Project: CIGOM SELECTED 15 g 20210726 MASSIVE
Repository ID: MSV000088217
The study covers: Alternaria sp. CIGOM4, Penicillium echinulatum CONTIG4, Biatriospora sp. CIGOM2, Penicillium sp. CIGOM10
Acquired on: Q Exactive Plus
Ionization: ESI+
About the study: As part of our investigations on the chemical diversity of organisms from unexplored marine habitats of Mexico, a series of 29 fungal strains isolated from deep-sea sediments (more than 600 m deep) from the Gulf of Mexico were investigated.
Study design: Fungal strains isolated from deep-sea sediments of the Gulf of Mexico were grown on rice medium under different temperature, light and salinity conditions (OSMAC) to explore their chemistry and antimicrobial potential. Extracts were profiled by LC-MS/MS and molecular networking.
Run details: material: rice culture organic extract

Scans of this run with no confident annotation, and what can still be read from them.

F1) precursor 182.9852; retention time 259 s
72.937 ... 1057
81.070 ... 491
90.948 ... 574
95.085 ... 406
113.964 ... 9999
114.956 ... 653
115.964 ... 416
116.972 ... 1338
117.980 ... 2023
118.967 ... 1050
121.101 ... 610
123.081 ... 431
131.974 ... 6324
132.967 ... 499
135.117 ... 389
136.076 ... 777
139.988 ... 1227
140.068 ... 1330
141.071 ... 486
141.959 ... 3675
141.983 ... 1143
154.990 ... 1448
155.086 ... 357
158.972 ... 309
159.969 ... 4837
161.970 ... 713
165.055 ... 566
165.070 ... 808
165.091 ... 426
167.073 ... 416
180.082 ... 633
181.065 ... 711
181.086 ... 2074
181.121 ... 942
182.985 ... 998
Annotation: Reads as inorganic or metal-containing ion. Confidence 0.80.

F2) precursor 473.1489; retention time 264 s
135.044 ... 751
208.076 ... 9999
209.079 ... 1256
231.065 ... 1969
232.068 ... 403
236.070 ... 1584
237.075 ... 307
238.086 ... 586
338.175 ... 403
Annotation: Formula candidates: C22H25N4O6S+ (94% of fragment height).

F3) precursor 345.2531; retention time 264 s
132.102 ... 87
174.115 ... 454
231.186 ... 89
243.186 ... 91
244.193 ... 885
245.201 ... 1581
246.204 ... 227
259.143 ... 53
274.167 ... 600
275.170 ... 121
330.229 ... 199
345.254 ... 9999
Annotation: Ion C21H33N2O2+, likely [M+H]+ of C21H32N2O2; structure open. Confidence 0.74.
Fragment ions: 132.102: C6H14NO2+; 174.115: C11H14N2+•; 231.186: C15H23N2+ loss of C6H10O2; 243.186: C16H23N2+ loss of C5H10O2; 244.193: C16H24N2+•; 245.201: C16H25N2+ loss of C5H8O2; 274.167: C16H22N2O2+•; 330.229: C20H30N2O2+•; 345.254: C21H33N2O2+ precursor

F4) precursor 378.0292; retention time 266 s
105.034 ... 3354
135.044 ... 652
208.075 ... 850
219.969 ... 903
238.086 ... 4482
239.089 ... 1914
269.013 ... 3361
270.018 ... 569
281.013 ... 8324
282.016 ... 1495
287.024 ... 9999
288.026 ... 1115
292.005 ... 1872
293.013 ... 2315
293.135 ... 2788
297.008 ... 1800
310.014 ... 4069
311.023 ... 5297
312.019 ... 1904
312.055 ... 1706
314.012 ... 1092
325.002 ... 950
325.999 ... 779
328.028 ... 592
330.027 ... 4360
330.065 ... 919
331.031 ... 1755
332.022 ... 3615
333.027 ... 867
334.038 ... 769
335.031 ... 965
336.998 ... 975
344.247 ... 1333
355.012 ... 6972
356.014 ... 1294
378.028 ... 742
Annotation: Precursor loses CH4S to 330.027, CH2O2 + H2O to 314.012.

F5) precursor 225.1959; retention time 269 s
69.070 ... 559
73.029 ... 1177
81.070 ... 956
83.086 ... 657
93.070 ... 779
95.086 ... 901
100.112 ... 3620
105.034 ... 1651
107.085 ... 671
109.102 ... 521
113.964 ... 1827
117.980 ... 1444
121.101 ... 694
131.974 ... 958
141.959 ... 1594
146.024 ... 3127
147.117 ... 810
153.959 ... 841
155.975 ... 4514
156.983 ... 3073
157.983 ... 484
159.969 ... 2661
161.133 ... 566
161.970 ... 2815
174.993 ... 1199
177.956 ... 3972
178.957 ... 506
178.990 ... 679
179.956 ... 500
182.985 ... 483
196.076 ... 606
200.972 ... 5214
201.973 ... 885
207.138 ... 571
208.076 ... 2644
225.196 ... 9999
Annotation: Tentative composition C13H25N2O+. The call may need more than this one scan. Some main peaks are unassigned, so the spectrum may be mixed.

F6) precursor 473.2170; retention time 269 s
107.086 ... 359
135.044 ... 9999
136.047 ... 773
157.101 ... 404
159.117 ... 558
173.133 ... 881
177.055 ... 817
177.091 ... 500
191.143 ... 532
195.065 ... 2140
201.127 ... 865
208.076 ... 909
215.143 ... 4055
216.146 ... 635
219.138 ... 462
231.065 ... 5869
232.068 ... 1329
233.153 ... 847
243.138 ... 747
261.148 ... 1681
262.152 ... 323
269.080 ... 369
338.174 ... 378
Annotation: Tentative composition C26H33O8+. Confidence 0.54.
Fragment ions: 135.044: C8H7O2+; 157.101: C12H13+; 159.117: C12H15+; 173.133: C13H17+; 177.055: C10H9O3+; 177.091: C11H13O2+; 191.143: C13H19O+; 195.065: C10H11O4+; 201.127: C14H17O+; 215.143: C15H19O+; 219.138: C14H19O2+; 231.065: C13H11O4+; 233.153: C15H21O2+; 243.138: C16H19O2+; 261.148: C16H21O3+

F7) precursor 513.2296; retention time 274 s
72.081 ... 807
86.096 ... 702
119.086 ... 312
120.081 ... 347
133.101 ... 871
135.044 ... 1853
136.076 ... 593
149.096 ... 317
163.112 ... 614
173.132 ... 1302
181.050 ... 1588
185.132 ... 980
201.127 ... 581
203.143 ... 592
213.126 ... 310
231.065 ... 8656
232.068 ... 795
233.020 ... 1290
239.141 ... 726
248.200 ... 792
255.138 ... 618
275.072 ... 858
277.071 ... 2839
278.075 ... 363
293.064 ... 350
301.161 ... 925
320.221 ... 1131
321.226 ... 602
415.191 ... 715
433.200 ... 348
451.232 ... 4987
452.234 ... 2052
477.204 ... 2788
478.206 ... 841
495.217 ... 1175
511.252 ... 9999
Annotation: Small ions: 173.132 C13H17+, 163.112 C11H15O+, 136.076 C8H10NO+, 133.101 C10H13+, 86.096 C5H12N+, 72.081 C4H10N+.

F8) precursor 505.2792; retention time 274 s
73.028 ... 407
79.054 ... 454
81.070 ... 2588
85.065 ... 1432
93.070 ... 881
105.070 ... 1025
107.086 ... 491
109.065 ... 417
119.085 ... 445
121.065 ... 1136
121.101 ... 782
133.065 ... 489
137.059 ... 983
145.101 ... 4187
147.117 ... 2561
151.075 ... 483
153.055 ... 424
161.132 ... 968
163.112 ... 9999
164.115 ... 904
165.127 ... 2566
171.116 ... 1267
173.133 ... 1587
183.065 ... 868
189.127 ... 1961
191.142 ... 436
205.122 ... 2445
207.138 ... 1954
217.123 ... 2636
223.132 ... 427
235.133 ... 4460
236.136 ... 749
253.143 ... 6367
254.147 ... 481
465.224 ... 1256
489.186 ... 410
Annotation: Tentative composition C28H41O8+. Confidence 0.83.
Fragment ions: 73.028: C3H5O2+; 79.054: C6H7+; 81.070: C6H9+; 85.065: C5H9O+; 93.070: C7H9+; 105.070: C8H9+; 107.086: C8H11+; 109.065: C7H9O+; 119.085: C9H11+; 121.065: C8H9O+; 121.101: C9H13+; 133.065: C9H9O+; 137.059: C8H9O2+; 145.101: C11H13+; 147.117: C11H15+; 151.075: C9H11O2+; 153.055: C8H9O3+; 161.132: C12H17+; 163.112: C11H15O+; 165.127: C11H17O+; 171.116: C13H15+; 173.133: C13H17+; 183.065: C9H11O4+; 189.127: C13H17O+; 191.142: C13H19O+; 205.122: C13H17O2+; 207.138: C13H19O2+; 217.123: C14H17O2+; 223.132: C13H19O3+; 235.133: C14H19O3+; 253.143: C14H21O4+

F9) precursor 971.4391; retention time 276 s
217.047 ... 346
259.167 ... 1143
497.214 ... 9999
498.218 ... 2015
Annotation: Tentative composition C52H68NaO16+. Confidence 0.73.
Fragment ions: 259.167: C15H24NaO2+; 497.214: C26H34NaO8+

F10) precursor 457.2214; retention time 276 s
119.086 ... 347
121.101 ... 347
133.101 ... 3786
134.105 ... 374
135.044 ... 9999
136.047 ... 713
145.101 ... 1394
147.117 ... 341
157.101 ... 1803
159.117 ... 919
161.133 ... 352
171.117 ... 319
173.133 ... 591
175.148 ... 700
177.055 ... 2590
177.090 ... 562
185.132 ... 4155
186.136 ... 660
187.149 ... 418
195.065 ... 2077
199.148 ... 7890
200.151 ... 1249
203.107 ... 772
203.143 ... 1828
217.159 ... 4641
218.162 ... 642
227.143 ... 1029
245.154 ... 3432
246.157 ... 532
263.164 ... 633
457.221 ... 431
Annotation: Tentative composition C26H33O7+. Confidence 0.55.
Fragment ions: 133.101: C10H13+; 135.044: C8H7O2+; 145.101: C11H13+; 157.101: C12H13+; 159.117: C12H15+; 173.133: C13H17+; 175.148: C13H19+; 177.055: C10H9O3+; 177.090: C11H13O2+; 185.132: C14H17+; 187.149: C14H19+; 195.065: C10H11O4+; 199.148: C15H19+; 203.107: C13H15O2+; 203.143: C14H19O+; 217.159: C15H21O+; 227.143: C16H19O+; 245.154: C16H21O2+; 263.164: C16H23O3+ loss of C10H10O4; 457.221: C26H33O7+ precursor
Chance of each structure for C26H32O7 [M+H]+: C=C1C(O)C(O)C2C(C(C)CC(OC(C)=O)C2(C)C)C1COc1ccc2ccc(=O)oc2c1, p=0.14; none of these, p=0.86

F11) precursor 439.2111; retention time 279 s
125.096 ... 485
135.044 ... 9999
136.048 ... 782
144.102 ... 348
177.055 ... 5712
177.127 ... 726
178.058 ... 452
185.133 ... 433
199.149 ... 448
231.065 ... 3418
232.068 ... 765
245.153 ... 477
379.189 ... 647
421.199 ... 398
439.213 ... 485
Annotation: Tentative composition C26H31O6+. Confidence 0.83.
Fragment ions: 125.096: C8H13O+; 135.044: C8H7O2+; 177.055: C10H9O3+; 177.127: C12H17O+; 185.133: C14H17+; 199.149: C15H19+; 231.065: C13H11O4+; 245.153: C16H21O2+ loss of C10H10O4; 439.213: C26H31O6+ precursor

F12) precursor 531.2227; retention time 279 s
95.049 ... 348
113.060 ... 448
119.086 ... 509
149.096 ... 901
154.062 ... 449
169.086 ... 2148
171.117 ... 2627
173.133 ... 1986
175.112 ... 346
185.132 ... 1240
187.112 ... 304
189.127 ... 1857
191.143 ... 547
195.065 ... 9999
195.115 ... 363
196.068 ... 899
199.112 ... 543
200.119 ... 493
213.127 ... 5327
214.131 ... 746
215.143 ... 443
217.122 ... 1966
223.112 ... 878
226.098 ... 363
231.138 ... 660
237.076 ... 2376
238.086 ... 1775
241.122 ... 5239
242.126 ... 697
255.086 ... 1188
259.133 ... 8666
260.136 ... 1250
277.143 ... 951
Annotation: Tentative composition C28H35O10+. Confidence 0.57.
Fragment ions: 113.060: C6H9O2+; 119.086: C9H11+; 149.096: C10H13O+; 169.086: C9H13O3+; 171.117: C13H15+; 173.133: C13H17+; 185.132: C14H17+; 189.127: C13H17O+; 191.143: C13H19O+; 195.065: C10H11O4+; 199.112: C14H15O+; 213.127: C15H17O+; 215.143: C15H19O+; 217.122: C14H17O2+; 223.112: C16H15O+; 231.138: C15H19O2+; 237.076: C12H13O5+; 241.122: C16H17O2+; 255.086: C12H15O6+; 259.133: C16H19O3+; 277.143: C16H21O4+

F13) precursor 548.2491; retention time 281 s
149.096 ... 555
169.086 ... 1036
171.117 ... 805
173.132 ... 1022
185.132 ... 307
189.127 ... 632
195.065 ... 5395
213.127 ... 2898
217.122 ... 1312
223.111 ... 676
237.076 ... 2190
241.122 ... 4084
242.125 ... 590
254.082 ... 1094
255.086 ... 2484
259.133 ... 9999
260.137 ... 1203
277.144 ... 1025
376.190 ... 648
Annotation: Tentative composition C28H38NO10+. Confidence 0.57.
Fragment ions: 149.096: C10H13O+; 169.086: C9H13O3+; 171.117: C13H15+; 173.132: C13H17+; 189.127: C13H17O+; 195.065: C10H11O4+; 213.127: C15H17O+; 217.122: C14H17O2+; 223.111: C16H15O+; 237.076: C12H13O5+; 241.122: C16H17O2+; 254.082: C15H12NO3+; 255.086: C12H15O6+; 259.133: C16H19O3+; 277.144: C16H21O4+

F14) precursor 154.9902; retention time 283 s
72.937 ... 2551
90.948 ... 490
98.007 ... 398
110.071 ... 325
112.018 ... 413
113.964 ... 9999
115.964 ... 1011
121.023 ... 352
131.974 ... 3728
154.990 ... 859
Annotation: Reads as inorganic or metal-containing ion. Confidence 0.80.

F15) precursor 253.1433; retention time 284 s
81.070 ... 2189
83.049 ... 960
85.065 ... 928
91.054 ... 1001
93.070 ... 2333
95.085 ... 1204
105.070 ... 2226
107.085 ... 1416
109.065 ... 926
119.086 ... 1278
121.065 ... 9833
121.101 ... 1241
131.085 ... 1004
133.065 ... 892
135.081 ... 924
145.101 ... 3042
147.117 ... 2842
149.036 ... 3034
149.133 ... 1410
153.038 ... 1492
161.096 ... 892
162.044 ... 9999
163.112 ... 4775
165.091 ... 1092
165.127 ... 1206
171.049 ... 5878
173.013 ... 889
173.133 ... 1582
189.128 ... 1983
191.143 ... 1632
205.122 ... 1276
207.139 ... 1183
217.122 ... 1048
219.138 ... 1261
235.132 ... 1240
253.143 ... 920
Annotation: Ion C14H21O4+, likely [M+H]+ of C14H20O4; structure open. Confidence 0.91.
Fragment ions: 81.070: C6H9+ loss of C8H12O4; 83.049: C5H7O+ loss of C9H14O3; 85.065: C5H9O+ loss of C9H12O3; 91.054: C7H7+ loss of C7H14O4; 93.070: C7H9+ loss of C7H12O4; 95.085: C7H11+ loss of C7H10O4; 105.070: C8H9+ loss of C6H12O4; 107.085: C8H11+ loss of C6H10O4; 109.065: C7H9O+ loss of C7H12O3; 119.086: C9H11+ loss of C5H10O4; 121.065: C8H9O+ loss of C6H12O3; 121.101: C9H13+ loss of C5H8O4; 131.085: C10H11+ loss of C4H10O4; 133.065: C9H9O+ loss of C5H12O3; 135.081: C9H11O+ loss of C5H10O3; 145.101: C11H13+ loss of C3H8O4; 147.117: C11H15+ loss of C3H6O4; 149.133: C11H17+ loss of C3H4O4; 161.096: C11H13O+ loss of C3H8O3; 163.112: C11H15O+ loss of C3H6O3; 165.091: C10H13O2+ loss of C4H8O2; 165.127: C11H17O+ loss of C3H4O3; 173.133: C13H17+ loss of CH4O4; 189.128: C13H17O+ loss of CH2O2 + H2O; 191.143: C13H19O+ loss of CH2O3; 205.122: C13H17O2+ loss of CH4O2; 207.139: C13H19O2+ loss of CH2O2; 217.122: C14H17O2+ loss of 2 H2O; 235.132: C14H19O3+ loss of H2O; 253.143: C14H21O4+ precursor
Chance of each structure for C14H20O4 [M+H]+: Talaperoxide d, CC1(C)CCC(=O)C2(C)OOC3CC12CCC3=O, p=0.06; C=C(C)C1CCC2(C)COC3(O)CC(=O)OC23C1, p=0.04; none of these, p=0.90
